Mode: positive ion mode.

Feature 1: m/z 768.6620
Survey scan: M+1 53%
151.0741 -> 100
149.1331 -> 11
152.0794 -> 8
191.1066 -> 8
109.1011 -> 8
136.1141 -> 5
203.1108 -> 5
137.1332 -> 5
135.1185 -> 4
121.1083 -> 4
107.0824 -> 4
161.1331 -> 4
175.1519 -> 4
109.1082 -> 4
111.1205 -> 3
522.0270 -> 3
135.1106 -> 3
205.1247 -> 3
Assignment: Likely formula C53H82O2 ([M+NH4]+, ion C53H86NO2+). RT = 6.3 min Collision energy 20.
Possible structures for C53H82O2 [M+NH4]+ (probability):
plastochromanol 8, CC(C)=CCCC(C)=CCCC(C)=CCCC(C)=CCCC(C)=CCCC(C)=CCCC(C)=CCCC(C)=CCCC1(C)CCc2cc(O)c(C)c(C)c2O1 14%
plastoquinol-9, CC(C)=CCCC(C)=CCCC(C)=CCCC(C)=CCCC(C)=CCCC(C)=CCCC(C)=CCCC(C)=CCCC(C)=CCc1cc(O)c(C)c(C)c1O 12%
not listed 74%
Peak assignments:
191.1066 C12H15O2+
151.0741 C9H11O2+
149.1331 C11H17+
137.1332 C10H17+
135.1185 C10H15+
109.1011 C8H13+

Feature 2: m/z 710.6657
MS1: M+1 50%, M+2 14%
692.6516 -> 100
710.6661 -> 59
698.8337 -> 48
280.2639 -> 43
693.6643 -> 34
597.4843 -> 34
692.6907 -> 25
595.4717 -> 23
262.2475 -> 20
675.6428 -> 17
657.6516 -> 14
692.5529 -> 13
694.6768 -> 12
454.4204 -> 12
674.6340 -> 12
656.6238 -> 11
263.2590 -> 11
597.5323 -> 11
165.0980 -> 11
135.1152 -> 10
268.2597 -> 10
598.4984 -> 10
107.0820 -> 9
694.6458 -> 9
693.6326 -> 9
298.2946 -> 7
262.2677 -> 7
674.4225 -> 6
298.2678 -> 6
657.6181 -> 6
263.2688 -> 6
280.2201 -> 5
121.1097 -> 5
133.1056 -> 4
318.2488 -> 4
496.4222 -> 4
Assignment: Likely the lipid Cer 44:1;O4 (C44H87NO5, [M+H]+). RT = 6.3 min Collision energy 20.
Peak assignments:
710.6661 C44H88NO5+ precursor
693.6326 C44H85O5+
692.6516 C44H86NO4+
657.6181 C44H81O3+
656.6238 C40H82NO5+
454.4204 C28H56NO3+
280.2639 C18H34NO+
135.1152 C10H15+

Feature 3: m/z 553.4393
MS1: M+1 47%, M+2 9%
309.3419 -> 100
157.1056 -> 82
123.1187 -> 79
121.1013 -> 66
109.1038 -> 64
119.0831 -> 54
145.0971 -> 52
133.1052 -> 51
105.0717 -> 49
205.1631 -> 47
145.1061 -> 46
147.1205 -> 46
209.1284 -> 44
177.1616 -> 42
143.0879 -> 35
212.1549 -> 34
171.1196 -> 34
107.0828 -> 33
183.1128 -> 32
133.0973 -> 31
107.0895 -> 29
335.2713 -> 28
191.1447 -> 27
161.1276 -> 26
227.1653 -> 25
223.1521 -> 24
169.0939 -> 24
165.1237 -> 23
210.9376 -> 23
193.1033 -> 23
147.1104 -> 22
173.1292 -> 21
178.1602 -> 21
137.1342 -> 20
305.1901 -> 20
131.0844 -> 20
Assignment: Ion formula probably C40H57O+. This scan alone may not settle the call. Much of the strong signal is not assigned to this ion. RT = 6.3 min Collision energy 20.

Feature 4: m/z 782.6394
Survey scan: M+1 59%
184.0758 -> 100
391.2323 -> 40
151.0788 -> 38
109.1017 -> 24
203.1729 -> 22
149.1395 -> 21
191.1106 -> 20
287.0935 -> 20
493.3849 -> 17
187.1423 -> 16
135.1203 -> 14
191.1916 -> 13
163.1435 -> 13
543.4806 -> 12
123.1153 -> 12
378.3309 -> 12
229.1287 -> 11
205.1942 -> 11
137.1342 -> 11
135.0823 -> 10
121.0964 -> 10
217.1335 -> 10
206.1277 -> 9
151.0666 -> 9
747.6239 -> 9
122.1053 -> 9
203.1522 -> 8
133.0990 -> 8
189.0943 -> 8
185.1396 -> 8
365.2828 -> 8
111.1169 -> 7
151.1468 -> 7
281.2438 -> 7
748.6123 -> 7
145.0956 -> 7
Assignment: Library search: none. Formula: undetermined. By mass alone: 149.1395 C5H17N4O+, 145.0956 C6H13N2O2+, 137.1342 C10H17+, 111.1169 C8H15+, 109.1017 C8H13+. RT = 6.3 min Collision energy 20.

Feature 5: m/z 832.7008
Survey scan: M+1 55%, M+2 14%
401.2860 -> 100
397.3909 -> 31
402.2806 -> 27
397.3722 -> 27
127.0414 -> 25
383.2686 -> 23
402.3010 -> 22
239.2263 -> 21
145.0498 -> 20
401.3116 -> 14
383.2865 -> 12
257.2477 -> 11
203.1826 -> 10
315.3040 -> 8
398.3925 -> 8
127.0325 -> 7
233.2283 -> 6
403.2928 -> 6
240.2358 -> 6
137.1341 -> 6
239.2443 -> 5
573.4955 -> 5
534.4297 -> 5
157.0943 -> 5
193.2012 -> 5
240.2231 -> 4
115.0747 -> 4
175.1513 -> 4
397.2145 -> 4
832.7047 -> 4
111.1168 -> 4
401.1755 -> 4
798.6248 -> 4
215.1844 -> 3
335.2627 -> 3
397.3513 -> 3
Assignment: Ion formula probably C51H94NO7+. RT = 6.3 min Collision energy 20.
Peak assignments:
832.7047 C51H94NO7+ precursor
402.3010 C25H40NO3+
315.3040 C23H39+
257.2477 C16H33O2+
233.2283 C17H29+
145.0498 C6H9O4+
137.1341 C10H17+
115.0747 C6H11O2+

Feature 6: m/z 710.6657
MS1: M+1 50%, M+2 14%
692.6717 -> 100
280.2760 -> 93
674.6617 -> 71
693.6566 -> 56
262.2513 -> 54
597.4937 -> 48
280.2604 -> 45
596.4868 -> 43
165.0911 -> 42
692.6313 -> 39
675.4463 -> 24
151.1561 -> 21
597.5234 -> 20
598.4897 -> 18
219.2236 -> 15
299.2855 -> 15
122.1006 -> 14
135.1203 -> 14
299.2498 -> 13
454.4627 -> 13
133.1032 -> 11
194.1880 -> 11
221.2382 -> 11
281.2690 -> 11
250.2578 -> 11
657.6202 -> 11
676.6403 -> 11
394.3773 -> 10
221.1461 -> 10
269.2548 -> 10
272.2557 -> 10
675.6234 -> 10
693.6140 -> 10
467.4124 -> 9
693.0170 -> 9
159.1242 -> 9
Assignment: The ion is C44H88NO5+. This scan alone may not settle the call. RT = 6.3 min Collision energy 20.

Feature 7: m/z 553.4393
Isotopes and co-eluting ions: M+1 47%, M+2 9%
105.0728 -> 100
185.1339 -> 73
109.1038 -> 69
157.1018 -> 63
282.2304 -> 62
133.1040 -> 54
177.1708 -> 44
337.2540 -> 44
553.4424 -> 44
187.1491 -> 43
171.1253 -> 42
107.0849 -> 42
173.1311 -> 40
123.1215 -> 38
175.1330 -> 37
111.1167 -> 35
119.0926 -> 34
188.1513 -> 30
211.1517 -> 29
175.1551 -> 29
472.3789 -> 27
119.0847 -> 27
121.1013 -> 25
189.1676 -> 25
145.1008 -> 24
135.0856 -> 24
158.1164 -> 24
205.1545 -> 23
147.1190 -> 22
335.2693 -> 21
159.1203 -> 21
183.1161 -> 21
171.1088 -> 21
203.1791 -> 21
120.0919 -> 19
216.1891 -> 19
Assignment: Ion formula probably C40H57O+. This scan alone may not settle the call. Much of the strong signal is not assigned to this ion. RT = 6.3 min Collision energy 20.

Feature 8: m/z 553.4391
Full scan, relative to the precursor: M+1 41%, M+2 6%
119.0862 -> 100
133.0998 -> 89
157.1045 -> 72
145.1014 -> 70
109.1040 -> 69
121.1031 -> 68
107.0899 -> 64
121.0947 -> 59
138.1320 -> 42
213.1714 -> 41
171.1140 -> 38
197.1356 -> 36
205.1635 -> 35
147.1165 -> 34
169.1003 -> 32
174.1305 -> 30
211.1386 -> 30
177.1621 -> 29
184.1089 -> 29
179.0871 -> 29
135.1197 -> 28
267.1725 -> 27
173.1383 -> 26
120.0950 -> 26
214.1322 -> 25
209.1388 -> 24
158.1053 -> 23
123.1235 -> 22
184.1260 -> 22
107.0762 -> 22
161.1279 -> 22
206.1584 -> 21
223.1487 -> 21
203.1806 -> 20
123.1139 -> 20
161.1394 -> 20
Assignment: Ion formula probably C40H57O+. This scan alone may not settle the call. Much of the strong signal is not assigned to this ion. RT = 6.3 min Collision energy 20.

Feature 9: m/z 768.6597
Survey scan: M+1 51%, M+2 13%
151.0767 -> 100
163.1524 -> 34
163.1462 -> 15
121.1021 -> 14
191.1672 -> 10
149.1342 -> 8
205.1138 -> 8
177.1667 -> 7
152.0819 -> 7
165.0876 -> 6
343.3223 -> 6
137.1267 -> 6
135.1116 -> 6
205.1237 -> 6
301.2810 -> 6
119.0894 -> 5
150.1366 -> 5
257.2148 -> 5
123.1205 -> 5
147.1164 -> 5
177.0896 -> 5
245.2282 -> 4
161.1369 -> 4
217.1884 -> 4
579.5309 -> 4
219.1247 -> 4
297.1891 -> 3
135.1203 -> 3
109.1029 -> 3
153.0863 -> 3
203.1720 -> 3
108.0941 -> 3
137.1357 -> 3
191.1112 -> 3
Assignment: Likely formula C53H82O2 ([M+NH4]+, ion C53H86NO2+). Class: Prenol lipids. This scan alone may not settle the call. RT = 6.3 min Collision energy 20.
Possible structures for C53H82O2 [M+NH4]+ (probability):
plastochromanol 8, CC(C)=CCCC(C)=CCCC(C)=CCCC(C)=CCCC(C)=CCCC(C)=CCCC(C)=CCCC(C)=CCCC1(C)CCc2cc(O)c(C)c(C)c2O1 23%
plastoquinol-9, CC(C)=CCCC(C)=CCCC(C)=CCCC(C)=CCCC(C)=CCCC(C)=CCCC(C)=CCCC(C)=CCCC(C)=CCc1cc(O)c(C)c(C)c1O 10%
not listed 67%
Peak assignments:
245.2282 C18H29+
205.1237 C13H17O2+
177.0896 C11H13O2+
151.0767 C9H11O2+
149.1342 C11H17+
147.1164 C11H15+
121.1021 C9H13+

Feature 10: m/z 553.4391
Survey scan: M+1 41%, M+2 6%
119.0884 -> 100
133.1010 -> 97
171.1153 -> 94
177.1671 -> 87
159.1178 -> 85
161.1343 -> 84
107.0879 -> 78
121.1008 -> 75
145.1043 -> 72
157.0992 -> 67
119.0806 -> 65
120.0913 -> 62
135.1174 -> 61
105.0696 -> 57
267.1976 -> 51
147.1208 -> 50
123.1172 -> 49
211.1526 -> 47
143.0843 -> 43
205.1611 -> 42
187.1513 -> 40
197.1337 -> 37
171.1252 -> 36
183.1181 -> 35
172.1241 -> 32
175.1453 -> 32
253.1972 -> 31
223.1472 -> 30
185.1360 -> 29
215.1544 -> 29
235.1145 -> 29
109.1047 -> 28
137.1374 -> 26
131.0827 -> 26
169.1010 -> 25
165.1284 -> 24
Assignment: Ion formula probably C40H57O+. Much of the strong signal is not assigned to this ion. RT = 6.3 min Collision energy 20.

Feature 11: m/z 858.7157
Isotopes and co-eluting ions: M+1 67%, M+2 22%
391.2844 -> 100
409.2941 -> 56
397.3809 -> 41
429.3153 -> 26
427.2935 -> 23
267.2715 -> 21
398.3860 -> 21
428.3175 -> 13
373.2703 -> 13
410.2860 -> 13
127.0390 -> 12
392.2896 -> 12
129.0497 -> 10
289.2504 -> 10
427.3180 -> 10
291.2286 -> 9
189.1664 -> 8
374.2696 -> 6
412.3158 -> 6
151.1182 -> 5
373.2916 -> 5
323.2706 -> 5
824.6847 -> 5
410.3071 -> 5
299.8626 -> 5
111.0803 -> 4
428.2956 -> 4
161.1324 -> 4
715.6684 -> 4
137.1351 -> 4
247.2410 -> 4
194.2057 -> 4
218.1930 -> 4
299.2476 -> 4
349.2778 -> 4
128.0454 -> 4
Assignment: Ion formula probably C53H96NO7+. RT = 6.3 min Collision energy 20.
Peak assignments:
824.6847 C52H90NO6+
429.3153 C31H41O+
428.3175 C27H42NO3+
427.3180 C28H43O3+
409.2941 C24H41O5+
397.3809 C29H49+
391.2844 C24H39O4+
374.2696 C23H36NO3+
373.2703 C24H37O3+
323.2706 C24H35+
291.2286 C19H31O2+
289.2504 C20H33O+
161.1324 C12H17+
127.0390 C6H7O3+
111.0803 C7H11O+

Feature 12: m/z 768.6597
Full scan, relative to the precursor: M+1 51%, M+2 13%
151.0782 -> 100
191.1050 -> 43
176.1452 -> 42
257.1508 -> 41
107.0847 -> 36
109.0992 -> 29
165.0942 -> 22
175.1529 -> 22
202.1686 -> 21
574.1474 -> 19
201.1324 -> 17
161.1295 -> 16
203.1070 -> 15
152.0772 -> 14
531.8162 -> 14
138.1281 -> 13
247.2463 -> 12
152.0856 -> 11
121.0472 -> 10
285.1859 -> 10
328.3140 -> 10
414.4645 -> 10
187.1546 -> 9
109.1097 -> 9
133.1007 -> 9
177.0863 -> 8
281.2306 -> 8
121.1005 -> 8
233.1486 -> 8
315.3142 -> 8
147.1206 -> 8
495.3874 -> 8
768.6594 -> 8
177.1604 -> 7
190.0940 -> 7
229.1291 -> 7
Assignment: The ion is C53H86NO2+. This scan alone may not settle the call. Much of the strong signal is not assigned to this ion. RT = 6.3 min Collision energy 20.

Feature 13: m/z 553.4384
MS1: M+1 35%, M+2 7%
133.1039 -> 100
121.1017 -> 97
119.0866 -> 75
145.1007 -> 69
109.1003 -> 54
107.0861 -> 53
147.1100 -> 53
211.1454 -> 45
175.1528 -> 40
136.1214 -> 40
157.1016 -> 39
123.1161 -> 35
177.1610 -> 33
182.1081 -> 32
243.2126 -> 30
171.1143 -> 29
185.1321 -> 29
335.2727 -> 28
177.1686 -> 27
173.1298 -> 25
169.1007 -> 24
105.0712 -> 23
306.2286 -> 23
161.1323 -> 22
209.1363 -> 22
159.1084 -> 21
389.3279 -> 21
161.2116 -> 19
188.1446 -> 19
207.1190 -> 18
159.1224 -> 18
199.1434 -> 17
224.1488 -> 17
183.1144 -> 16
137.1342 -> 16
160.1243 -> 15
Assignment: Ion formula probably C40H57O+. This scan alone may not settle the call. RT = 6.3 min Collision energy 20.
Possible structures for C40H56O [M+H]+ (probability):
beta-Cryptoxanthin, CC(C=CC=C(C)C=CC1=C(C)CCCC1(C)C)=CC=CC=C(C)C=CC=C(C)C=CC1=C(C)CC(O)CC1(C)C 25%
Rubixanthin, CC(C)=CCCC(C)=CC=CC(C)=CC=CC(C)=CC=CC=C(C)C=CC=C(C)C=CC1=C(C)CC(O)CC1(C)C 9%
Zeinoxanthin, CC(C=CC=C(C)C=CC1=C(C)CC(O)CC1(C)C)=CC=CC=C(C)C=CC=C(C)C=CC1C(C)=CCCC1(C)C 6%
Mutatochrome, CC(C=CC=C(C)C=CC1=C(C)CCCC1(C)C)=CC=CC=C(C)C=CC=C(C)C1C=C2C(C)(C)CCCC2(C)O1 3%
not listed 57%
Peak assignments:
335.2727 C25H35+
243.2126 C18H27+
207.1190 C16H15+
185.1321 C14H17+
169.1007 C13H13+
161.1323 C12H17+
157.1016 C12H13+
145.1007 C11H13+
137.1342 C10H17+
123.1161 C9H15+
121.1017 C9H13+
119.0866 C9H11+
109.1003 C8H13+
107.0861 C8H11+
105.0712 C8H9+

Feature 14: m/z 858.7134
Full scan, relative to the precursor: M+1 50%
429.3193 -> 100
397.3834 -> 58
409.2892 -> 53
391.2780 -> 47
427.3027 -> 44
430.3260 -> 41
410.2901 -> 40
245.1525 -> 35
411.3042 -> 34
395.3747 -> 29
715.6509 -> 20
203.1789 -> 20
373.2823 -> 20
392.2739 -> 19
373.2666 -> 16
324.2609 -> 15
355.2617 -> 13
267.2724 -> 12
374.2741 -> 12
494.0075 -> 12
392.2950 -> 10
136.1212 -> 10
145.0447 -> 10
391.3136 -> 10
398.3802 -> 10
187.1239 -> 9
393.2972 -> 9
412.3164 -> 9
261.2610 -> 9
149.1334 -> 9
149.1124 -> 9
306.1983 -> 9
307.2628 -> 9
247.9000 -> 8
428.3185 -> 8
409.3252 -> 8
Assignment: The ion is C53H96NO7+. Class: Steroids and steroid derivatives. This scan alone may not settle the call. RT = 6.3 min Collision energy 20.
Peak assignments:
715.6509 C43H87O7+
428.3185 C27H42NO3+
411.3042 C31H39+
410.2901 C23H40NO5+
409.2892 C31H37+
398.3802 C28H48N+
397.3834 C29H49+
393.2972 C24H41O4+
392.2950 C27H38NO+
355.2617 C24H35O2+
307.2628 C20H35O2+
245.1525 C16H21O2+
203.1789 C15H23+
149.1334 C11H17+

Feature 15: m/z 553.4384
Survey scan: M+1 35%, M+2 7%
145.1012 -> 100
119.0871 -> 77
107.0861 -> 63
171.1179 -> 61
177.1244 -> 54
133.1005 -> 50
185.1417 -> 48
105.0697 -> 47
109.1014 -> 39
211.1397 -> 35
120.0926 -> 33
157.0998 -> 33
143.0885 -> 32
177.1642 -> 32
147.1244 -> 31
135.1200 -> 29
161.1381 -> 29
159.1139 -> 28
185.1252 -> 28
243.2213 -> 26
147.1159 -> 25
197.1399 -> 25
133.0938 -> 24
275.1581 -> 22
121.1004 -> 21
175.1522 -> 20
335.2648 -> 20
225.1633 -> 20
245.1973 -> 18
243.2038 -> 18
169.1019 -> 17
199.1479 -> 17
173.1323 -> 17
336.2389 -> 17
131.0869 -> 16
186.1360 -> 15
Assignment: Tentatively beta-Cryptoxanthin, CC(C=CC=C(C)C=CC1=C(C)CCCC1(C)C)=CC=CC=C(C)C=CC=C(C)C=CC1=C(C)CC(O)CC1(C)C or a related isomer (C40H56O, [M+H]+). This scan alone may not settle the call. RT = 6.3 min Collision energy 20.
Possible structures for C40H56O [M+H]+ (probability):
Rubixanthin, CC(C)=CCCC(C)=CC=CC(C)=CC=CC(C)=CC=CC=C(C)C=CC=C(C)C=CC1=C(C)CC(O)CC1(C)C 15%
beta-Cryptoxanthin, CC(C=CC=C(C)C=CC1=C(C)CCCC1(C)C)=CC=CC=C(C)C=CC=C(C)C=CC1=C(C)CC(O)CC1(C)C 9%
Zeinoxanthin, CC(C=CC=C(C)C=CC1=C(C)CC(O)CC1(C)C)=CC=CC=C(C)C=CC=C(C)C=CC1C(C)=CCCC1(C)C 7%
not listed 69%
Peak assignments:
225.1633 C17H21+
199.1479 C15H19+
177.1642 C13H21+
173.1323 C13H17+
171.1179 C13H15+
169.1019 C13H13+
157.0998 C12H13+
147.1159 C11H15+
145.1012 C11H13+
133.1005 C10H13+
131.0869 C10H11+
121.1004 C9H13+
119.0871 C9H11+
109.1014 C8H13+
107.0861 C8H11+
105.0697 C8H9+

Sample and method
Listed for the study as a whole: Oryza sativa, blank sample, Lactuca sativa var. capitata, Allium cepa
Instrument: Waters Xevo G2 Q-Tof
This injection: tissue: leaf, stem; cultivar: Panna; growth med: soil (promix and vermiculite); organism: Cucumis melo var. cantalupo
Data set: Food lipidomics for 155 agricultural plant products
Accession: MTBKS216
